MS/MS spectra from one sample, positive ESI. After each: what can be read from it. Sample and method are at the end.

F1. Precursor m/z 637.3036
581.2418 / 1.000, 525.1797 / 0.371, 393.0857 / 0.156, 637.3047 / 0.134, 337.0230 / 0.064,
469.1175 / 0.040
Tentative composition C33H51O8P2+. This ion alone may not settle the call. Estimated probability 0.70. Retention time: 483 s.
Peak assignments: 337.0230 = C11H15O8P2+; 393.0857 = C15H23O8P2+; 525.1797 = C25H35O8P2+; 581.2418 = C29H43O8P2+ (loss of C4H8); 637.3047 = C33H51O8P2+ precursor

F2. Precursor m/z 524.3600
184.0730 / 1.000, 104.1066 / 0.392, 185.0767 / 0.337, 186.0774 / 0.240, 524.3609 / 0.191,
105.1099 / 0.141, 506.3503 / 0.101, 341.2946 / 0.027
The ion is C26H53NO7P+. Class: Glycerophospholipids. The selected precursor is its M+2 isotope peak. Estimated probability 0.97. Retention time: 467 s.

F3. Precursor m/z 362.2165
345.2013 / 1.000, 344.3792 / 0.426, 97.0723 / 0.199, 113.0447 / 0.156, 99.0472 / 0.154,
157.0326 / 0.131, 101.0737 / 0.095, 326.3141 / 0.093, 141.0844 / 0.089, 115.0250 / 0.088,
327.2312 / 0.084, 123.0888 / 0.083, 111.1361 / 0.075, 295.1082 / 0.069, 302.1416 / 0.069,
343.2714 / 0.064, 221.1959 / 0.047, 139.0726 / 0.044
The ion is C17H32NO7+. A better scan would help confirm this. Retention time: 491 s.

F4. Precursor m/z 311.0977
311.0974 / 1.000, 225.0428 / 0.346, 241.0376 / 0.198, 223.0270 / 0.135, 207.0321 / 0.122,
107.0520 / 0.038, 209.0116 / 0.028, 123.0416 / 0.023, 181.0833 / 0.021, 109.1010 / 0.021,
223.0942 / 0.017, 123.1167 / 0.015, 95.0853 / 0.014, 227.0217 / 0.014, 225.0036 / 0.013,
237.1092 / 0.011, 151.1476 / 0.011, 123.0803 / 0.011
Likely siloxane background ion. Estimated probability 0.95. Retention time: 505 s.

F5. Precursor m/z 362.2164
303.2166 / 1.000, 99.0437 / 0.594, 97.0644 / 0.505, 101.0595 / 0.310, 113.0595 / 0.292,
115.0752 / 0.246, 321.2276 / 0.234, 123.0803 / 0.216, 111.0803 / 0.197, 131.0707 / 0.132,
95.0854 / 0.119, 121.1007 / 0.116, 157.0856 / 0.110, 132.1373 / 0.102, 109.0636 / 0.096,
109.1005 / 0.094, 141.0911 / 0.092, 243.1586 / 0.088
Ion C17H32NO7+, likely [M+NH4]+ of C17H28O7; structure open. A better scan would help confirm this. Estimated probability 0.75. Retention time: 501 s.
Peak assignments: 95.0854 = C7H11+; 97.0644 = C6H9O+; 99.0437 = C5H7O2+; 101.0595 = C5H9O2+; 109.0636 = C7H9O+; 109.1005 = C8H13+; 111.0803 = C7H11O+; 113.0595 = C6H9O2+; 115.0752 = C6H11O2+; 121.1007 = C9H13+; 123.0803 = C8H11O+; 131.0707 = C6H11O3+; 141.0911 = C8H13O2+; 157.0856 = C8H13O3+; 243.1586 = C13H23O4+; 303.2166 = C16H31O5+ (loss of CHNO2)

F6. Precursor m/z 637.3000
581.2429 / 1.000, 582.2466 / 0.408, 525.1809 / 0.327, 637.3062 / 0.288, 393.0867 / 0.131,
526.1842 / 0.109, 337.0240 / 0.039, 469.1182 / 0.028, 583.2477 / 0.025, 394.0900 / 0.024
Tentative composition C33H51O8P2+. Estimated probability 0.58. Retention time: 473 s.
Chance of each structure for C33H50O8P2 [M+H]+: 0.47 CC(C)(C)c1ccc(OP2(=O)OCC3(CO2)COP(=O)(Oc2ccc(C(C)(C)C)cc2C(C)(C)C)OC3)c(C(C)(C)C)c1; 0.53 not listed
Peak assignments: 393.0867 = C15H23O8P2+; 525.1809 = C25H35O8P2+; 581.2429 = C29H43O8P2+ (loss of C4H8); 637.3062 = C33H51O8P2+ precursor

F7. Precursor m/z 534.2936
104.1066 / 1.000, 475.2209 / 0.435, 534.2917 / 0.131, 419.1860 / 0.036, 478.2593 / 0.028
Tentatively the lipid LPC 16:0 (C24H50NO7P, [M+K]+). Estimated probability 0.51. Retention time: 459 s.
Peak assignments: 104.1066 = C5H14NO+; 475.2209 = C21H41KO7P+ (loss of C3H9N); 534.2917 = C24H50KNO7P+ precursor

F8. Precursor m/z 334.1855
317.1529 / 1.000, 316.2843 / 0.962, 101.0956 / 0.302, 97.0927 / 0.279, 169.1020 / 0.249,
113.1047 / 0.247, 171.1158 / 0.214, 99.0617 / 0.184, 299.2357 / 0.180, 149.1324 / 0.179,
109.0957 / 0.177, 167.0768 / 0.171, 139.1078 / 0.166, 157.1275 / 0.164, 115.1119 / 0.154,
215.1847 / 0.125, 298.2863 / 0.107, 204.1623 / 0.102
Fragments with one fitting formula: 115.1119 C7H15O+, 101.0956 C6H13O+. Formula: undetermined. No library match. Retention time: 510 s.

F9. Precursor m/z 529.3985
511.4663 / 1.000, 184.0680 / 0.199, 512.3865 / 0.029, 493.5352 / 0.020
Tentative composition C32H53N2O4+. Some main peaks are unassigned, so the spectrum may be mixed. Retention time: 488 s.

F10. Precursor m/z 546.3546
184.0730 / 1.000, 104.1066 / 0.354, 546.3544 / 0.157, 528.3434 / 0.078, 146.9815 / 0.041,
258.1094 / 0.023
Probably LPC 20:3, C28H52NO7P, as [M+H]+. Estimated probability 0.72. Retention time: 447 s.
Peak assignments: 104.1066 = C5H14NO+; 184.0730 = C5H15NO4P+; 528.3434 = C28H51NO6P+ (loss of H2O); 546.3544 = C28H53NO7P+ precursor

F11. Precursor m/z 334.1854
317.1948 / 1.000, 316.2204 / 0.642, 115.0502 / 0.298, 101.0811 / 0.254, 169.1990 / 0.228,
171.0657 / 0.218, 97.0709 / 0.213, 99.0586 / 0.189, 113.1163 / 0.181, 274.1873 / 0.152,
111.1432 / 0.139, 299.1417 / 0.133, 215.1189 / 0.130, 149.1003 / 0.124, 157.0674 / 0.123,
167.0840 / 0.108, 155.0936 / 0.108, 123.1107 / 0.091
Fragments with one fitting formula: 115.0502 C4H7N2O2+. Formula: undetermined. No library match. Retention time: 502 s.

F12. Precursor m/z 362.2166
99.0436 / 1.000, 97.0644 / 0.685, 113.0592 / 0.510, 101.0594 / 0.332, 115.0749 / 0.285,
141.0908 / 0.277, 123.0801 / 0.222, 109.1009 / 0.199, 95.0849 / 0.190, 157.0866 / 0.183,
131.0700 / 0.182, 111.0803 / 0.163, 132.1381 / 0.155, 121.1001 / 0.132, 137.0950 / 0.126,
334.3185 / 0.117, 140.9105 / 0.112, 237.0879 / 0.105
Ion C17H32NO7+, likely [M+NH4]+ of C17H28O7; structure open. Estimated probability 0.79. Retention time: 447 s.
Peak assignments: 95.0849 = C7H11+; 97.0644 = C6H9O+; 99.0436 = C5H7O2+; 101.0594 = C5H9O2+; 109.1009 = C8H13+; 111.0803 = C7H11O+; 113.0592 = C6H9O2+; 115.0749 = C6H11O2+; 121.1001 = C9H13+; 123.0801 = C8H11O+; 131.0700 = C6H11O3+; 137.0950 = C9H13O+; 141.0908 = C8H13O2+

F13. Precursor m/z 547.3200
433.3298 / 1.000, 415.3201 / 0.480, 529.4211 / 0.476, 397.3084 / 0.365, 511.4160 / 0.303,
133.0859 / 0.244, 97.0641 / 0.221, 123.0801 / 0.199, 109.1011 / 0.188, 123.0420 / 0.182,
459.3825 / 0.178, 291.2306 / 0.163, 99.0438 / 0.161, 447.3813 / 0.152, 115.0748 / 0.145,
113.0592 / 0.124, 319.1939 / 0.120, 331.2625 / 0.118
Fragments with one fitting formula: 133.0859 C6H13O3+, 123.0801 C8H11O+, 115.0748 C6H11O2+, 113.0592 C6H9O2+, 109.1011 C8H13+, 99.0438 C5H7O2+. Possible markers: 133.0859 (polyethylene glycol unit). Formula: undetermined. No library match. Retention time: 506 s.

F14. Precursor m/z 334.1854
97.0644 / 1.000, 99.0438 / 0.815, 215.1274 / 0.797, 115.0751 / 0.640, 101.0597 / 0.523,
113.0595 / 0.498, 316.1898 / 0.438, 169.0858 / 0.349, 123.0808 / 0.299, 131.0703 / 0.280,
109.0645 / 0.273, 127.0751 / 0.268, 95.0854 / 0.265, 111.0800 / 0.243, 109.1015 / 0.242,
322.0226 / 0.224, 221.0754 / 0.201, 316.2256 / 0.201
Tentative composition C15H28NO7+. This spectrum alone may not be enough to confirm it. Estimated probability 0.78. Retention time: 491 s.
Peak assignments: 95.0854 = C7H11+; 97.0644 = C6H9O+; 99.0438 = C5H7O2+; 101.0597 = C5H9O2+; 109.0645 = C7H9O+; 109.1015 = C8H13+; 111.0800 = C7H11O+; 113.0595 = C6H9O2+; 115.0751 = C6H11O2+; 123.0808 = C8H11O+; 127.0751 = C7H11O2+; 131.0703 = C6H11O3+; 169.0858 = C9H13O3+; 215.1274 = C11H19O4+

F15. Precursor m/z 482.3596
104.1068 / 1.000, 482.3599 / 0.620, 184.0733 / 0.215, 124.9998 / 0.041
Probably LPC O-16:0, C24H52NO6P, as [M+H]+. Estimated probability 0.84. Retention time: 496 s.
Peak assignments: 104.1068 = C5H14NO+; 124.9998 = C2H6O4P+; 184.0733 = C5H15NO4P+; 482.3599 = C24H53NO6P+ precursor

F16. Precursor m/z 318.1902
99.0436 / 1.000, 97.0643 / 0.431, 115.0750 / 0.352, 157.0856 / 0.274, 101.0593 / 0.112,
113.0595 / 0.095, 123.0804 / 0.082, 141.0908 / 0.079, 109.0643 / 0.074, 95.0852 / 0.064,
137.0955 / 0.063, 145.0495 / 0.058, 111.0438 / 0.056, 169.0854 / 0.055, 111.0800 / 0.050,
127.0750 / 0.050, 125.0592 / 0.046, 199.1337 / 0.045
Ion C15H28NO6+, likely [M+NH4]+ of C15H24O6; structure open. Estimated probability 0.88. Retention time: 515 s.
Chance of each structure for C15H24O6 [M+NH4]+: 0.11 CC=COC1C(C2COC(C)(C)O2)OC2OC(C)(C)OC21; 0.89 not listed
Peak assignments: 95.0852 = C7H11+; 97.0643 = C6H9O+; 99.0436 = C5H7O2+; 101.0593 = C5H9O2+; 109.0643 = C7H9O+; 111.0438 = C6H7O2+; 111.0800 = C7H11O+; 113.0595 = C6H9O2+; 115.0750 = C6H11O2+; 123.0804 = C8H11O+; 125.0592 = C7H9O2+; 127.0750 = C7H11O2+; 137.0955 = C9H13O+; 141.0908 = C8H13O2+; 145.0495 = C6H9O4+; 157.0856 = C8H13O3+; 169.0854 = C9H13O3+

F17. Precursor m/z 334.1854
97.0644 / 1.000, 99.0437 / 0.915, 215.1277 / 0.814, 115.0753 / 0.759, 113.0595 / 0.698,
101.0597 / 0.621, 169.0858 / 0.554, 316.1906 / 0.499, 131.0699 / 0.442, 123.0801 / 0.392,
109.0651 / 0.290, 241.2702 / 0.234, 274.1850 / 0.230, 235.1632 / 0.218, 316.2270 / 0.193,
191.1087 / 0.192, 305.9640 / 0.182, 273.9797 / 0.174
Tentative composition C15H28NO7+. This spectrum alone may not be enough to confirm it. Estimated probability 0.77. Retention time: 501 s.
Peak assignments: 97.0644 = C6H9O+; 99.0437 = C5H7O2+; 101.0597 = C5H9O2+; 109.0651 = C7H9O+; 113.0595 = C6H9O2+; 115.0753 = C6H11O2+; 123.0801 = C8H11O+; 131.0699 = C6H11O3+; 169.0858 = C9H13O3+; 215.1277 = C11H19O4+

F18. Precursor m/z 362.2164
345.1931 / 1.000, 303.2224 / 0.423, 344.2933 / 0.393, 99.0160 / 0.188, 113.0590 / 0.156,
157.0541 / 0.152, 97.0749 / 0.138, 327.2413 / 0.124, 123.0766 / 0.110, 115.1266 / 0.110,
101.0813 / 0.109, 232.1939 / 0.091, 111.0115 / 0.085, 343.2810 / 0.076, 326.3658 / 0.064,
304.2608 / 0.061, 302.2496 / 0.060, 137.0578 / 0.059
The ion is C17H32NO7+. A better scan would help confirm this. Retention time: 501 s.

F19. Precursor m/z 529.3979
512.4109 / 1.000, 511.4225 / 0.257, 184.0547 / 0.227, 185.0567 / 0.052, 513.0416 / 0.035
Tentative composition C32H53N2O4+. A better scan would help confirm this. Some main peaks are unassigned, so the spectrum may be mixed. Retention time: 472 s.

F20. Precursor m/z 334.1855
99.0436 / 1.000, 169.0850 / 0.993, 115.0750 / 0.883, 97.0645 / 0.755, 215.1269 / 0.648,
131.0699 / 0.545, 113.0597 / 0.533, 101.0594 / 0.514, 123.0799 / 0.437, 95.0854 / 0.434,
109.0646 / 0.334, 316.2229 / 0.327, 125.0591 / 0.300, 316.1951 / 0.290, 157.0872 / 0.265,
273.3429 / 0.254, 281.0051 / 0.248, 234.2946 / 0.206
Tentative composition C15H28NO7+. This spectrum alone may not be enough to confirm it. Estimated probability 0.78. Retention time: 510 s.
Peak assignments: 95.0854 = C7H11+; 97.0645 = C6H9O+; 99.0436 = C5H7O2+; 101.0594 = C5H9O2+; 109.0646 = C7H9O+; 113.0597 = C6H9O2+; 115.0750 = C6H11O2+; 123.0799 = C8H11O+; 125.0591 = C7H9O2+; 131.0699 = C6H11O3+; 169.0850 = C9H13O3+; 215.1269 = C11H19O4+

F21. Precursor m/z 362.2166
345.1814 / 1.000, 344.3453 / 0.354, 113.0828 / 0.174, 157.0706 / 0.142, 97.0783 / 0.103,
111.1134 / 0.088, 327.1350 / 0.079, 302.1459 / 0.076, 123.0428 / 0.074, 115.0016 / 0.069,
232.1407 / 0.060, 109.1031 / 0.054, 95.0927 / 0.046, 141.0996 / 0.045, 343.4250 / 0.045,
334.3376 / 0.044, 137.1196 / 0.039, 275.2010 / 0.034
The ion is C17H32NO7+. A better scan would help confirm this. Retention time: 448 s.

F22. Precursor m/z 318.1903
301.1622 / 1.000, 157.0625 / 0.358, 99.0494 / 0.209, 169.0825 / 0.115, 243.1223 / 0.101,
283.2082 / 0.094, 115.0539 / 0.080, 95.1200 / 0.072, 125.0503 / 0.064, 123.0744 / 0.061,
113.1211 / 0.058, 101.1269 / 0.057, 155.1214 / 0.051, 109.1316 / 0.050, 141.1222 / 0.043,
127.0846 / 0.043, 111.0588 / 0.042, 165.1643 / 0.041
Tentative composition C15H28NO6+. A better scan would help confirm this. Retention time: 503 s.

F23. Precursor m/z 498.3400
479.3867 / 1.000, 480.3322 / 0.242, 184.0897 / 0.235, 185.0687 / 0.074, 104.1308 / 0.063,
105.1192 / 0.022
Tentative composition C27H48NO7+. A better scan would help confirm this. Some main peaks are unassigned, so the spectrum may be mixed. Retention time: 453 s.

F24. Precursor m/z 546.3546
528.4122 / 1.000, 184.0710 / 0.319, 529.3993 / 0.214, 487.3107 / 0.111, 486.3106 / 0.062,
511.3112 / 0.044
The ion is C28H53NO7P+. A better scan would help confirm this. Some main peaks are unassigned, so the spectrum may be mixed. Retention time: 447 s.

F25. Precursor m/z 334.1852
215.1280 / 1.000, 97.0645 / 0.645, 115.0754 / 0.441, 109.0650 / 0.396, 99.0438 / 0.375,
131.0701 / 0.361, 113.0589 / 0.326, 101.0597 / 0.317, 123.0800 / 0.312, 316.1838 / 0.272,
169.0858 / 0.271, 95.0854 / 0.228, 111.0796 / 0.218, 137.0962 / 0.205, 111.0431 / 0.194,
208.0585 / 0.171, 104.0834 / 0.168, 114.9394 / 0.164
Tentative composition C15H28NO7+. A better scan would help confirm this. Estimated probability 0.67. Retention time: 451 s.
Peak assignments: 95.0854 = C7H11+; 97.0645 = C6H9O+; 99.0438 = C5H7O2+; 101.0597 = C5H9O2+; 109.0650 = C7H9O+; 111.0431 = C6H7O2+; 111.0796 = C7H11O+; 113.0589 = C6H9O2+; 115.0754 = C6H11O2+; 123.0800 = C8H11O+; 131.0701 = C6H11O3+; 137.0962 = C9H13O+; 169.0858 = C9H13O3+; 215.1280 = C11H19O4+

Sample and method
Source: Homo sapiens
Mass spectrometer: LTQ Velos ETD
Clinical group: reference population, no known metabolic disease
Material: blood plasma
Method: LC-MS/MS lipidomics positive mode
Title: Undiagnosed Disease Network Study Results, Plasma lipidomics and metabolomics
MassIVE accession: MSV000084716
